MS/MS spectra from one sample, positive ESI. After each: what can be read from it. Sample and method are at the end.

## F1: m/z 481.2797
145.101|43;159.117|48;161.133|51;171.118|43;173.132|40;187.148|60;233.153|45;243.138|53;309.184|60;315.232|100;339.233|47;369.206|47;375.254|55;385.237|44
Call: Ion formula probably C26H41O8+. Estimated probability 0.76. RT 2.9 min.
Peaks: 385.237 = C24H33O4+ loss of C2H8O4 | 375.254 = C23H35O4+ | 369.206 = C23H29O4+ | 339.233 = C23H31O2+ | 315.232 = C21H31O2+ | 243.138 = C16H19O2+ | 233.153 = C15H21O2+ | 187.148 = C14H19+ | 173.132 = C13H17+ | 171.118 = C13H15+ | 161.133 = C12H17+ | 159.117 = C12H15+ | 145.101 = C11H13+

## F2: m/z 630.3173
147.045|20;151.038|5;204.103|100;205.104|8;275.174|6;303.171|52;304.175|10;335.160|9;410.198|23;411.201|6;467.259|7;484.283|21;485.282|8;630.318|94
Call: C36H44N3O7+; most likely C36H43N3O7 as [M+H]+. No structure assigned. This scan alone may not settle the call. Estimated probability 0.83. RT 2.9 min.
Peaks: 630.318 = C36H44N3O7+ (precursor) | 485.282 = C31H37N2O3+ | 467.259 = C32H35O3+ | 410.198 = C24H28NO5+ | 335.160 = C17H23N2O5+ | 303.171 = C17H23N2O3+ | 204.103 = C12H14NO2+ | 151.038 = C8H7O3+ | 147.045 = C9H7O2+

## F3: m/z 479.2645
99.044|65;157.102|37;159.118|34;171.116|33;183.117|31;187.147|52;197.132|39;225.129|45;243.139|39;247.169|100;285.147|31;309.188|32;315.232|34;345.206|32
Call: The ion is C26H39O8+. RT 3.0 min.

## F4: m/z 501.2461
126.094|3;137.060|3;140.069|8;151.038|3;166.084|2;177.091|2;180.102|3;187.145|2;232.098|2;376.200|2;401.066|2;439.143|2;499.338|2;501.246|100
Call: Ion formula probably C26H38NaO8+. This scan alone may not settle the call. RT 3.0 min.

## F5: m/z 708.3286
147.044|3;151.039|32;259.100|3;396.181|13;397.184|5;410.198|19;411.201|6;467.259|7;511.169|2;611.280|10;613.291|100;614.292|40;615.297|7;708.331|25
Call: Candidate ion formulas, none certain: C41H46N3O8+ (90% of fragment height). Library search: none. RT 3.0 min.

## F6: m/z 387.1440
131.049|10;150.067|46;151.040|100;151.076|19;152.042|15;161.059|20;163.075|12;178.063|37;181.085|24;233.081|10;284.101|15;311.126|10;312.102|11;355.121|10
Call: Ion formula probably C21H23O7+. Estimated probability 0.69. RT 3.0 min.
Peaks: 233.081 = C13H13O4+ | 181.085 = C10H13O3+ | 178.063 = C10H10O3+• | 163.075 = C10H11O2+ | 161.059 = C10H9O2+ | 151.076 = C9H11O2+ | 151.040 = C8H7O3+ | 150.067 = C9H10O2+• | 131.049 = C9H7O+

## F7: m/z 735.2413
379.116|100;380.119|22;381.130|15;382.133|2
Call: Ion formula probably C40H40NaO12+. Estimated probability 0.76. RT 3.0 min.
Peaks: 381.130 = C20H22NaO6+ | 379.116 = C20H20NaO6+

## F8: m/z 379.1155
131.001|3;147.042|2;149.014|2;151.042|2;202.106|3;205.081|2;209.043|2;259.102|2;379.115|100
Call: Ion formula probably C20H20NaO6+. This scan alone may not settle the call. RT 3.0 min.

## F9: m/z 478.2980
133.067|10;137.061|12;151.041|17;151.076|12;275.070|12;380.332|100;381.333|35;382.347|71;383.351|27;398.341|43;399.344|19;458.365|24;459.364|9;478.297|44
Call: Losses from the precursor: SO3 to 398.341. Formula: undetermined. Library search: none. RT 3.1 min.

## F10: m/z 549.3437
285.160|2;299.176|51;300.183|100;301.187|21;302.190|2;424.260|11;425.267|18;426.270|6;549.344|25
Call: C32H45N4O4+; most likely C32H44N4O4 as [M+H]+. No structure assigned. Likely class: Tetrapyrroles and derivatives. This scan alone may not settle the call. Estimated probability 0.83. RT 3.1 min.
Peaks: 549.344 = C32H45N4O4+ (precursor) | 425.267 = C25H35N3O3+• | 424.260 = C25H34N3O3+ | 300.183 = C18H24N2O2+• | 299.176 = C18H23N2O2+

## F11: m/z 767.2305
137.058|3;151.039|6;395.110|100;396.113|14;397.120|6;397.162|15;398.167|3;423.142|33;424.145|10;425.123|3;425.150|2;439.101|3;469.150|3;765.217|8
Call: Ion formula probably C40H40NaO14+. Estimated probability 0.76. RT 3.1 min.
Peaks: 423.142 = C22H24NaO7+ | 397.162 = C21H26NaO6+ | 395.110 = C20H20NaO7+ | 151.039 = C8H7O3+

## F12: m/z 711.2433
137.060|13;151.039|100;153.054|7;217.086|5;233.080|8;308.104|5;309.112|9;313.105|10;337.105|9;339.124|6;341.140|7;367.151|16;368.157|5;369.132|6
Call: Ion formula probably C40H39O12+. This scan alone may not settle the call. Estimated probability 0.82. RT 3.2 min.
Peaks: 339.124 = C20H19O5+ | 309.112 = C19H17O4+ | 217.086 = C13H13O3+ | 153.054 = C8H9O3+ | 151.039 = C8H7O3+ | 137.060 = C8H9O2+

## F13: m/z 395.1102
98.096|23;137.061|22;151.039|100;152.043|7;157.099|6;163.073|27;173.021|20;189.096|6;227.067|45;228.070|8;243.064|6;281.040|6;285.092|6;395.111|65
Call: Ion formula probably C20H20NaO7+. Estimated probability 0.57. RT 3.2 min.
Peaks: 395.111 = C20H20NaO7+ (precursor) | 243.064 = C12H12NaO4+ | 173.021 = C8H6NaO3+ | 163.073 = C8H12NaO2+ | 151.039 = C8H7O3+ | 137.061 = C8H9O2+

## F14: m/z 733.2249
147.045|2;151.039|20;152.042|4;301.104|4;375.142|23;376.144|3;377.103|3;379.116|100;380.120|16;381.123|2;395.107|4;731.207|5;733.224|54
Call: Ion formula probably C40H38NaO12+. Another ion of the same compound would help confirm this. Estimated probability 0.69. RT 3.2 min.
Peaks: 733.224 = C40H38NaO12+ (precursor) | 395.107 = C29H15O2+ | 379.116 = C20H20NaO6+ | 375.142 = C18H24NaO7+ | 151.039 = C8H7O3+

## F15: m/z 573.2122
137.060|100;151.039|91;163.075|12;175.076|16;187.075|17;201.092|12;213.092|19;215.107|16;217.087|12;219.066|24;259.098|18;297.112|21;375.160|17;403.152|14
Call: Ion formula probably C33H33O9+. Estimated probability 0.75. RT 3.4 min.
Peaks: 375.160 = C24H23O4+ | 297.112 = C18H17O4+ | 259.098 = C15H15O4+ | 219.066 = C12H11O4+ | 215.107 = C14H15O2+ | 213.092 = C14H13O2+ | 201.092 = C13H13O2+ | 187.075 = C12H11O2+ | 175.076 = C11H11O2+ | 163.075 = C10H11O2+ | 151.039 = C8H7O3+ | 137.060 = C8H9O2+

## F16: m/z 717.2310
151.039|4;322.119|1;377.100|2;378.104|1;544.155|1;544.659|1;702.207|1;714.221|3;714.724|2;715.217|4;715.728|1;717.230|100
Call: The ion is C40H38NaO11+. Another ion of the same compound would help confirm this. RT 3.5 min.

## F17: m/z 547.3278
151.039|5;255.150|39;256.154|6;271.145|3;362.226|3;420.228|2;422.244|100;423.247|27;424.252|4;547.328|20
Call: C32H43N4O4+; most likely C32H42N4O4 as [M+H]+. No structure assigned. Likely class: Tetrapyrroles and derivatives. Estimated probability 0.80. RT 3.5 min.
Peaks: 547.328 = C32H43N4O4+ (precursor) | 422.244 = C25H32N3O3+ | 255.150 = C16H19N2O+ | 151.039 = C8H7O3+

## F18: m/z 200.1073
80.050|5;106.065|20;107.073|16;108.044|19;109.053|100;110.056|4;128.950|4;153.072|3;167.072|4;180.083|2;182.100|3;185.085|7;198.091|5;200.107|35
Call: Tentatively 3-(4-methylanilino)phenol, Cc1ccc(Nc2cccc(O)c2)cc1 or a related isomer (C13H13NO, [M+H]+). Estimated probability 0.50. RT 3.5 min.
Peaks: 200.107 = C13H14NO+ (precursor) | 109.053 = C6H7NO+• | 108.044 = C6H6NO+ loss of C7H8 | 107.073 = C7H9N+• | 106.065 = C7H8N+ loss of C6H6O | 80.050 = C5H6N+

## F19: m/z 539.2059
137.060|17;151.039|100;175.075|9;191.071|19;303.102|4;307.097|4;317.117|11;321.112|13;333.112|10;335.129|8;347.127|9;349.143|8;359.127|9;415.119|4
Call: Candidate ion formulas, none certain: C33H31O7+ (91% of fragment height). If C33H31O7+: main product ions: 359.127 C23H19O4+, 349.143 C22H21O4+, 347.127 C22H19O4+, 335.129 C21H19O4+, 333.112 C21H17O4+, 321.112 C20H17O4+, 317.117 C21H17O3+, 307.097 C19H15O4+, 191.071 C11H11O3+, 175.075 C11H11O2+, 151.039 C8H7O3+, 137.060 C8H9O2+. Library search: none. RT 3.6 min.

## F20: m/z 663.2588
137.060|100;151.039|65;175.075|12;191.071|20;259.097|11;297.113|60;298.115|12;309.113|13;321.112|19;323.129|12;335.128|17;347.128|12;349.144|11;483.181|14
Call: Ion formula probably C40H39O9+. Estimated probability 0.59. RT 3.6 min.
Peaks: 483.181 = C30H27O6+ | 349.144 = C22H21O4+ | 347.128 = C22H19O4+ | 335.128 = C21H19O4+ | 323.129 = C20H19O4+ | 321.112 = C20H17O4+ | 309.113 = C19H17O4+ | 297.113 = C18H17O4+ | 259.097 = C15H15O4+ | 191.071 = C11H11O3+ | 175.075 = C11H11O2+ | 151.039 = C8H7O3+ | 137.060 = C8H9O2+

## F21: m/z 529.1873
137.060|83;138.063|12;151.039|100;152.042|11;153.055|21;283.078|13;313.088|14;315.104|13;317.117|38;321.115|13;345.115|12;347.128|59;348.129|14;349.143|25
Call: Ion formula probably C31H29O8+. Estimated probability 0.79. RT 3.6 min.
Peaks: 349.143 = C22H21O4+ | 347.128 = C22H19O4+ | 317.117 = C21H17O3+ | 153.055 = C8H9O3+ | 151.039 = C8H7O3+ | 137.060 = C8H9O2+

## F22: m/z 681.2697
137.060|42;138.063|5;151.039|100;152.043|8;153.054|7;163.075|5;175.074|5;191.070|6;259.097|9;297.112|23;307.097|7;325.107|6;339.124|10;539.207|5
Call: Tentatively Ramonanin B, (rel)-, C=C1C(c2ccc(O)c(OC)c2)OC(c2ccc(O)c(OC)c2)C12CCC1=C(C2)C(c2ccc(O)c(OC)c2)OC1c1ccc(O)c(OC)c1 (C40H40O10, [M+H]+). Estimated probability 0.68. RT 3.6 min.
Structure candidates for C40H40O10 [M+H]+, most likely first: Ramonanin B, (rel)-, C=C1C(c2ccc(O)c(OC)c2)OC(c2ccc(O)c(OC)c2)C12CCC1=C(C2)C(c2ccc(O)c(OC)c2)OC1c1ccc(O)c(OC)c1 (0.68) | none of these (0.32)
Peaks: 539.207 = C33H31O7+ | 339.124 = C20H19O5+ | 325.107 = C19H17O5+ | 307.097 = C19H15O4+ | 297.112 = C18H17O4+ | 259.097 = C15H15O4+ | 191.070 = C11H11O3+ | 163.075 = C10H11O2+ | 153.054 = C8H9O3+ | 151.039 = C8H7O3+ | 137.060 = C8H9O2+

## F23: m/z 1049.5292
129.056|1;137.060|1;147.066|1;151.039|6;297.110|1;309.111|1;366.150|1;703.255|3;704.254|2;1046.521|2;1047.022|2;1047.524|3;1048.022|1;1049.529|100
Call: C52H82NaO20+; most likely C52H82O20 as [M+Na]+. No structure assigned. Another ion of the same compound would help confirm this. Estimated probability 0.89. RT 3.7 min.
Peaks: 704.254 = C31H44O18+• | 703.255 = C33H44NaO15+ | 309.111 = C17H18NaO4+ | 297.110 = C16H18NaO4+ | 151.039 = C8H7O3+ | 147.066 = C6H11O4+ | 137.060 = C8H9O2+

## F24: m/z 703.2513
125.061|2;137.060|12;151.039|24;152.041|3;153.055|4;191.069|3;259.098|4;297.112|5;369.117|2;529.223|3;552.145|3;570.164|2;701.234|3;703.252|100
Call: Ion formula probably C40H40NaO10+. This scan alone may not settle the call. Estimated probability 0.69. RT 3.8 min.
Structure candidates for C40H40O10 [M+Na]+, most likely first: Ramonanin B, (rel)-, C=C1C(c2ccc(O)c(OC)c2)OC(c2ccc(O)c(OC)c2)C12CCC1=C(C2)C(c2ccc(O)c(OC)c2)OC1c1ccc(O)c(OC)c1 (0.27) | C=C1C(c2ccc(O)c(OC)c2)OC(c2ccc(O)c(OC)c2)C12CCC1=C(C2)C(c2ccc(O)c(CO)c2)OC1c1ccc(O)c(CO)c1 (0.03) | none of these (0.70)
Peaks: 703.252 = C40H40NaO10+ (precursor) | 529.223 = C32H33O7+ | 297.112 = C18H17O4+ | 153.055 = C8H9O3+ | 151.039 = C8H7O3+ | 137.060 = C8H9O2+

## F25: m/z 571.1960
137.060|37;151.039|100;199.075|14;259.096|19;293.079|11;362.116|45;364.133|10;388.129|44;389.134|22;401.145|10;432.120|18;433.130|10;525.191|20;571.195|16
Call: Losses from the precursor: CH2O2 to 525.191. Low-mass fragments fit 137.060 C8H9O2+. Formula: undetermined. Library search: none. RT 3.8 min.

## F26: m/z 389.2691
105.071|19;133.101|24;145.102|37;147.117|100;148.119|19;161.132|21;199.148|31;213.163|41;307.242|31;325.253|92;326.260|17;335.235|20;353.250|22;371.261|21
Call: Tentatively 3,12-Diketocholanic acid, CC(CCC(=O)O)C1CCC2C3CCC4CC(=O)CCC4(C)C3CC(=O)C12C (C24H36O4, [M+H]+). Likely class: Steroids and steroid derivatives. Estimated probability 0.67. RT 4.0 min.
Structure candidates for C24H36O4 [M+H]+, most likely first: 3,12-Diketocholanic acid, CC(CCC(=O)O)C1CCC2C3CCC4CC(=O)CCC4(C)C3CC(=O)C12C (0.67) | 7,12-Dioxo-5beta-cholan-24-oic acid, CC(CCC(=O)O)C1CCC2C3C(=O)CC4CCCCC4(C)C3CC(=O)C12C (0.03) | none of these (0.30)
Peaks: 326.260 = C23H34O+• | 325.253 = C23H33O+ loss of CH2O2 + H2O | 307.242 = C23H31+ loss of CH6O4 | 213.163 = C16H21+ | 199.148 = C15H19+ | 161.132 = C12H17+ | 147.117 = C11H15+ | 145.102 = C11H13+ | 133.101 = C10H13+

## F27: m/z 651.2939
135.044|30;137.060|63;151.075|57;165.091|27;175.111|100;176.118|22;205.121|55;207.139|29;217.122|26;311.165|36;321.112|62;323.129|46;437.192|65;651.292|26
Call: Low-mass fragments fit 165.091 C10H13O2+, 137.060 C8H9O2+. Formula: undetermined. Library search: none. RT 4.1 min.

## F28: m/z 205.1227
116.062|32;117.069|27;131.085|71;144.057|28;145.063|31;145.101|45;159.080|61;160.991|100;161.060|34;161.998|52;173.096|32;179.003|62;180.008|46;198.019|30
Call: Ion formula probably C13H17O2+. Estimated probability 0.89. RT 4.1 min.
Peaks: 173.096 = C12H13O+ loss of CH4O | 161.060 = C10H9O2+ loss of C3H8 | 159.080 = C11H11O+ loss of C2H6O | 145.101 = C11H13+ loss of C2H4O2 | 144.057 = C10H8O+• | 131.085 = C10H11+ loss of C3H6O2 | 117.069 = C9H9+ loss of C4H8O2 | 116.062 = C9H8+•

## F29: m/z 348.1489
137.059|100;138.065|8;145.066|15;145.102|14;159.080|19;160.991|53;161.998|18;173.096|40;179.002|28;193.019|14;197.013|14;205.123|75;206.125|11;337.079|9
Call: Probably not a sample metabolite as such: calcium adduct ion, CaC17H26NO4+. Estimated probability 0.52. RT 4.2 min.
